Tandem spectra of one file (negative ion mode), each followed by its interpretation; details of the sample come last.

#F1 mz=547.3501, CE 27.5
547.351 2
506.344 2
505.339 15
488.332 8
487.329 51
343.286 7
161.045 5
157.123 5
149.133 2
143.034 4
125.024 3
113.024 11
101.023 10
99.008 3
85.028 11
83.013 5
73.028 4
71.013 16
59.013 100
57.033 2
Precursor loses C2H2O to 505.339, C2H4O2 to 487.329. Formula candidates: C29H47N4O6- (score 0.09, explains 83%).

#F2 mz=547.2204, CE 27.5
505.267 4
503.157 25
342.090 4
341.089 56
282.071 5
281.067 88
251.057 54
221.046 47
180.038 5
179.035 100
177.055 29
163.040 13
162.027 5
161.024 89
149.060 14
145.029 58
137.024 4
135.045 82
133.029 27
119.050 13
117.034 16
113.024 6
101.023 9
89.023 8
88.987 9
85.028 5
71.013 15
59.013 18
Tentatively CC1=CC(=O)CC(C)(C)C1(O)C=CC(C)OC1OC(COC(=O)C=Cc2ccc(O)c(O)c2)C(O)C(O)C1O or a related isomer (C28H36O11, [M-H]-).
Peak formulas, by exact mass: 503.157 C25H27O11- loss of C3H8; 341.089 C15H17O9-; 281.067 C13H13O7-; 251.057 C12H11O6-; 221.046 C11H9O5-; 179.035 C9H7O4-; 177.055 C10H9O3-; 163.040 C9H7O3-; 161.024 C9H5O3-; 149.060 C9H9O2-; 145.029 C9H5O2-; 137.024 C7H5O3-; 135.045 C8H7O2-; 133.029 C8H5O2-; 119.050 C8H7O-; 117.034 C8H5O-; 113.024 C5H5O3-
Ranked candidates for C28H36O11 [M-H]-: CC1=CC(=O)CC(C)(C)C1(O)C=CC(C)OC1OC(COC(=O)C=Cc2ccc(O)c(O)c2)C(O)C(O)C1O: 20%; CC(=O)C=CC1=C(C)C(O)C(OC2OC(COC(=O)C=Cc3ccc(O)c(O)c3)C(O)C(O)C2O)CC1(C)C: 16%; other: 64%

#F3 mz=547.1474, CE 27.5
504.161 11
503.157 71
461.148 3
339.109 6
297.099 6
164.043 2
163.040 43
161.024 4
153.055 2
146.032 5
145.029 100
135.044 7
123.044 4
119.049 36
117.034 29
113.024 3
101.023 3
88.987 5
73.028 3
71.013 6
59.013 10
Likely formula C26H28O13 ([M-H]-, ion C26H27O13-).
Peak formulas, by exact mass: 503.157 C25H27O11- loss of CO2; 339.109 C16H19O8-; 297.099 C14H17O7-; 163.040 C9H7O3-; 161.024 C9H5O3-; 145.029 C9H5O2-; 135.044 C8H7O2-; 119.049 C8H7O-; 117.034 C8H5O-

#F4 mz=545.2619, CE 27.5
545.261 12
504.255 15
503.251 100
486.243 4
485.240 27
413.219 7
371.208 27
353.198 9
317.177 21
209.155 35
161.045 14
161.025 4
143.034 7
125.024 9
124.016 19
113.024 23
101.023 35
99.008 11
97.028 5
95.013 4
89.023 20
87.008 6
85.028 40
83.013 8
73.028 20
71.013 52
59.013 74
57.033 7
Precursor loses C2H2O to 503.251, C2H4O2 to 485.240. Formula candidates: C27H37N4O8- (score 0.14, explains 93%).

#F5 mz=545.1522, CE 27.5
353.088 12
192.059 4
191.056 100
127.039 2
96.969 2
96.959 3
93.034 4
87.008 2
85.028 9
Formula candidates: C24H25N4O11- (score 0.16, explains 82%).

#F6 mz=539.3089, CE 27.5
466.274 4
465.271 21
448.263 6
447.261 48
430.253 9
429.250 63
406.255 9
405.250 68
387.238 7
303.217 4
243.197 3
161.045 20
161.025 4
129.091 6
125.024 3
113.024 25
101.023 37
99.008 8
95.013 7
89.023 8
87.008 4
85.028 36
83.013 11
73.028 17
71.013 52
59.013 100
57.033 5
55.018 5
Formula candidates: C26H43N4O8- (score 0.15, explains 91%).

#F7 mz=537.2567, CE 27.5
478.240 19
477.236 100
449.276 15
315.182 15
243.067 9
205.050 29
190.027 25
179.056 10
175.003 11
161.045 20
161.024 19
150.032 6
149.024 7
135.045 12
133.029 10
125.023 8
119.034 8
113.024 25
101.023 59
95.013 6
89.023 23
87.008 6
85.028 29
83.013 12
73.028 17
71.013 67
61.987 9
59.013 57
Precursor loses C2H4O2 to 477.236. By mass alone: 150.032 C6H4N3O2-.

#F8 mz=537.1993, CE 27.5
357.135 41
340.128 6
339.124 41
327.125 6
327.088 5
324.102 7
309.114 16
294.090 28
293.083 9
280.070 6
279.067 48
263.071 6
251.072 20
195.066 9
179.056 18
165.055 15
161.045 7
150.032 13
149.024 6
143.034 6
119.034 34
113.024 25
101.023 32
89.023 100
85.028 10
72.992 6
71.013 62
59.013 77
Likely formula C26H34O12 ([M-H]-, ion C26H33O12-).
Peak formulas, by exact mass: 357.135 C20H21O6- loss of C6H12O6; 339.124 C20H19O5- loss of C6H14O7; 327.125 C19H19O5-; 327.088 C18H15O6-; 309.114 C19H17O4-; 294.090 C18H14O4-•; 293.083 C18H13O4-; 279.067 C17H11O4-; 263.071 C17H11O3-; 251.072 C16H11O3-; 195.066 C10H11O4-; 179.056 C6H11O6-; 165.055 C9H9O3-; 161.045 C6H9O5-; 150.032 C8H6O3-•; 149.024 C8H5O3-; 119.034 C4H7O4-; 113.024 C5H5O3-

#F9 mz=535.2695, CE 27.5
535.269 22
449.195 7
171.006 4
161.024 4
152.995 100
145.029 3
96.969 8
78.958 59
Likely formula C25H45O10P ([M-H]-, ion C25H44O10P-).
Peak formulas, by exact mass: 535.269 C25H44O10P- precursor; 449.195 C20H34O9P- loss of C5H10O; 171.006 C3H8O6P-; 161.024 C9H5O3-; 152.995 C3H6O5P-

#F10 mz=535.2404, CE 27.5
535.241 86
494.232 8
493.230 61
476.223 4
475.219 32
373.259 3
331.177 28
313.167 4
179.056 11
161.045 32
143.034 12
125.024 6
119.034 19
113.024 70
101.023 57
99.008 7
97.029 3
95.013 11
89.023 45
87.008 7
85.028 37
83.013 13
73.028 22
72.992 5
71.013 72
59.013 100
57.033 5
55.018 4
Precursor loses C2H2O to 493.230, C2H4O2 to 475.219. Formula candidates: C25H35N4O9- (score 0.09, explains 97%).

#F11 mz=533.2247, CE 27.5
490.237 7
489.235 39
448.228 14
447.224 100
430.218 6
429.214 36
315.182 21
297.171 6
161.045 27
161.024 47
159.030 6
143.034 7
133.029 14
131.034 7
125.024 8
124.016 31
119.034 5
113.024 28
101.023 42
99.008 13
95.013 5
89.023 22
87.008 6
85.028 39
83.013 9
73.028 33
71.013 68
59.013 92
Precursor loses CO2 to 489.235, C3H2O3 to 447.224.

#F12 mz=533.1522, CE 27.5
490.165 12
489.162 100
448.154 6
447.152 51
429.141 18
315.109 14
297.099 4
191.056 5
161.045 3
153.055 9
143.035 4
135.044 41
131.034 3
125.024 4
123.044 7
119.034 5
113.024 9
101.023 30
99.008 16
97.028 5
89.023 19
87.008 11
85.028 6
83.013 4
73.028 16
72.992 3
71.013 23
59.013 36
Precursor loses CO2 to 489.162, C3H2O3 to 447.152.

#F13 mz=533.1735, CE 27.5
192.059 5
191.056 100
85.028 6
Ion formula probably C19H33O17-.
Peak formulas, by exact mass: 191.056 C7H11O6-

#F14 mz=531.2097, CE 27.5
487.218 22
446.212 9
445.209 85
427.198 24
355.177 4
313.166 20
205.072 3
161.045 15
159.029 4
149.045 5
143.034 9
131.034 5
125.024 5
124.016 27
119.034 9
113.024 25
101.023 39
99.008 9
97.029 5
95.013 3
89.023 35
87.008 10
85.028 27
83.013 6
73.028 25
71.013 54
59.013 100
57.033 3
Ion formula probably C24H35O13-.

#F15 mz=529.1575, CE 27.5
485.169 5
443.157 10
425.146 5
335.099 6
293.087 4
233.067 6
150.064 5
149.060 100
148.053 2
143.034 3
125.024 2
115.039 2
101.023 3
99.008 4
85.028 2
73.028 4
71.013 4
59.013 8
Formula candidates: C24H25N4O10- (score 0.15, explains 92%).

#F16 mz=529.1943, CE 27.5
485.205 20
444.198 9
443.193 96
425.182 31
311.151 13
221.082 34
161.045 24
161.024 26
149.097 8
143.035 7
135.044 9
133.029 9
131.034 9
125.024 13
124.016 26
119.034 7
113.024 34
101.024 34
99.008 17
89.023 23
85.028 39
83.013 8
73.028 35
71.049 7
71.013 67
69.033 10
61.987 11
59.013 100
Ion formula probably C25H29N4O9-.
Peak formulas, by exact mass: 485.205 C24H29N4O7- loss of CO2; 443.193 C22H27N4O6- loss of C3H2O3; 221.082 C12H13O4-; 161.045 C6H9O5-; 161.024 C9H5O3-; 149.097 C10H13O-; 143.035 C6H7O4-; 124.016 C4H2N3O2-; 113.024 C3H3N3O2-•

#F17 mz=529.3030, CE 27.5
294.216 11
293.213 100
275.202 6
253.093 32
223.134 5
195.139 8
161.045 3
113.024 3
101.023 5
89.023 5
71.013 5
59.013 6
A weak lead: MGMG 18:3;O, C27H46O10, [M-H]-.
Peak formulas, by exact mass: 293.213 C18H29O3-; 275.202 C18H27O2-; 253.093 C9H17O8-; 223.134 C13H19O3-; 195.139 C12H19O2-

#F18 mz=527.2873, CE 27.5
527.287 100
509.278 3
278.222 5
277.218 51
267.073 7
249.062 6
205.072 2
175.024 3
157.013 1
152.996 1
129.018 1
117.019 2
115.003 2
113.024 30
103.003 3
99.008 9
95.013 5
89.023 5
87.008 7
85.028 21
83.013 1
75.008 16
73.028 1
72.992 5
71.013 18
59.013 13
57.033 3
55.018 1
Formula candidates: C28H39N4O6- (score 0.37, explains 89%).

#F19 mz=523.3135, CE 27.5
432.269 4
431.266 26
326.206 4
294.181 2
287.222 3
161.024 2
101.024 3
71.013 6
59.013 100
Formula candidates: C26H43N4O7- (score 0.19, explains 88%).

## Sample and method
Species named by the depositors: Michelia maudiae
Instrument: Q Exactive
Title: Reference metabolome of Michelia maudiae, several tissues, redundant spectra removed
